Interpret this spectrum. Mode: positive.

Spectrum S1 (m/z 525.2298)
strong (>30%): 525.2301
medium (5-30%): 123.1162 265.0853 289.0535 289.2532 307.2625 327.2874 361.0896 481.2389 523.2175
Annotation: Losses from the precursor: CO2 to 481.2389. Tentative composition C24H38NaO11+. A better scan would help confirm this. Elutes at 203 s.

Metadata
Organism: Citrus sinensis
Mass spectrometer: maXis 4G
Preparation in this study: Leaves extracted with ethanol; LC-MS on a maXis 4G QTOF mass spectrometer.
Extract: ethanol
Method: maXis 4G LC-MS
Material: leaf
Data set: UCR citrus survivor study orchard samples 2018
